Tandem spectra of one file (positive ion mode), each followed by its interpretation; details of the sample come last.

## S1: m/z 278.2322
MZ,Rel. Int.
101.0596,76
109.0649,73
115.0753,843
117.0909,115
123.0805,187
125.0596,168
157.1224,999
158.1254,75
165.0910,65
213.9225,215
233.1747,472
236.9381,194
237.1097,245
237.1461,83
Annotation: Losses from the precursor: C2H7N to 233.1747. No confident formula. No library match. tR 3.9 min.

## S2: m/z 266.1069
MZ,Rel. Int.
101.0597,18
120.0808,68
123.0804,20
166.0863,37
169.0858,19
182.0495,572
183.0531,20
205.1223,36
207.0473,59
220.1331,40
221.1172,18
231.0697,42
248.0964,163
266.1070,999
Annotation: Likely CSc1nc(NCC=C(C)CO)c2[nH]cnc2n1 (C11H15N5OS, [M+H]+). Likely class: Imidazopyrimidines. tR 3.7 min.
Possible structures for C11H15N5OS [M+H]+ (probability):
CSc1nc(NCC=C(C)CO)c2[nH]cnc2n1: 77%
other: 23%
Assigned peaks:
266.1070 C11H16N5OS+ precursor
248.0964 C11H14N5S+ (loss of H2O)
231.0697 C11H11N4S+ (loss of H2O + NH3)
182.0495 C6H8N5S+ (*Nc1nc(SC)nc2nc[nH]c12)
120.0808 C8H10N+

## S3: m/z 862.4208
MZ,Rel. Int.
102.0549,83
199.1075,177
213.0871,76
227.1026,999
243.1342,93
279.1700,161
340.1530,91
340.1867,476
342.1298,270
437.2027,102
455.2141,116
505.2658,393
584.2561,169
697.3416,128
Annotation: Fragments with one fitting formula: 102.0549 C4H8NO2+. No confident formula. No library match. tR 3.7 min.

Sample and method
Organism: Streptomyces sp.
Acquired on: Q Exactive
Preparation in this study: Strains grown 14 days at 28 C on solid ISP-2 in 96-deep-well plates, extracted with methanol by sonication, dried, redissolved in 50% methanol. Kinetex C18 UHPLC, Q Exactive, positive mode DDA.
Sample: time: 14 days; medium: ISP-2 agar; extract: methanol; material: culture extract; method: C18 reversed phase, positive mode DDA, Q Exactive
Project: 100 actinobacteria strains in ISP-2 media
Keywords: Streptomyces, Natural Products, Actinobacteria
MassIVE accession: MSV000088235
